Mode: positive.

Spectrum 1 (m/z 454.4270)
270.317 100.0 C18H40N+, 166.122 88.8 C10H16NO+, 138.127 43.7 C9H16N+, 184.133 34.3 C10H18NO2+, 408.421 18.3 C27H54NO+ (loss of CH2O2), 436.412 14.5 C28H54NO2+ (loss of H2O),
271.318 13.4, 437.419 11.9, 121.099 9.6, 268.301 8.6 C18H38N+, 167.126 7.7, 409.423 6.3,
93.068 5.7 C7H9+, 185.140 5.3, 139.125 5.2
[M+H]+ of C28H55NO3; a weak lead is 10-(octadecylamino)-10-oxodecanoic acid, CCCCCCCCCCCCCCCCCCNC(=O)CCCCCCCCC(=O)O or something close to it. Observed at 9.2 min.
Ranked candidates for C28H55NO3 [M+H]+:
10-(octadecylamino)-10-oxodecanoic acid, CCCCCCCCCCCCCCCCCCNC(=O)CCCCCCCCC(=O)O (69%)
something else (31%)

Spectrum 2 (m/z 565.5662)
310.311 100.0 C20H40NO+, 282.280 82.8 C18H36NO+, 283.282 21.4, 311.318 19.0, 299.303 18.7 C18H39N2O+, 309.330 17.1,
327.337 15.5 C20H43N2O+, 281.296 11.4 C18H37N2+, 80.948 7.2, 565.573 6.6, 300.304 4.9, 184.892 3.5,
185.889 3.4
[M+H]+ of C36H72N2O2; probably N-[2-(hexadecanoylamino)ethyl]octadecanamide, CCCCCCCCCCCCCCCCCC(=O)NCCNC(=O)CCCCCCCCCCCCCCC or a near isomer. Likely class: Fatty Acyls. Observed at 9.4 min.
Ranked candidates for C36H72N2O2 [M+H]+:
N-[2-(hexadecanoylamino)ethyl]octadecanamide, CCCCCCCCCCCCCCCCCC(=O)NCCNC(=O)CCCCCCCCCCCCCCC (73%)
something else (27%)

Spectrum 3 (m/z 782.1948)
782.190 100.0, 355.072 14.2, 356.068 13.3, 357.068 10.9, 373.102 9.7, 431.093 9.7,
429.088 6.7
Likely siloxane background ion. This scan alone may not settle the call. Observed at 10.0 min.

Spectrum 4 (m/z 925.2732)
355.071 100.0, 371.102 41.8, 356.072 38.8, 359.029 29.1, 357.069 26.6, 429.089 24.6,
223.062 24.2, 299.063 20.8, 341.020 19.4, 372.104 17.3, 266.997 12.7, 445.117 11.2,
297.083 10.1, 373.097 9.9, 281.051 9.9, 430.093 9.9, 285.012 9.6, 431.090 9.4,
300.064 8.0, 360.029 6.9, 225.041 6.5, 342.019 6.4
Likely siloxane background ion. Observed at 11.0 min.

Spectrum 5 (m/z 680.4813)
559.522 100.0 C41H67+, 560.522 40.9 C40H66N+, 551.327 38.9 C34H48O4P+, 607.390 31.3 C38H56O4P+ (loss of C4H11N), 608.403 29.1, 561.531 19.5
Best ion formula, uncertain: C42H67NO4P+. This scan alone may not settle the call. Observed at 11.4 min.

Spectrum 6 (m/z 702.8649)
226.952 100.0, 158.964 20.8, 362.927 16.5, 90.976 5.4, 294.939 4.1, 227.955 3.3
Probably not a sample metabolite as such: salt cluster ion, C7H14O21P2Na9+. This scan alone may not settle the call. Observed at 12.1 min.

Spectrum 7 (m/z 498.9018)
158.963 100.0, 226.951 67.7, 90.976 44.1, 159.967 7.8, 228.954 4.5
Probably not a sample metabolite as such: salt cluster ion, C7H3O10F6Na6+. Observed at 12.1 min.

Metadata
Instrument: Q Exactive
Study design: Example urine metabolomics data from children, used for a qiime2 workshop.
Sample: method: Q Exactive, LC-MS/MS; run type: blank
Study: Qiime2 Metabolomics Workshop Lab
Accession: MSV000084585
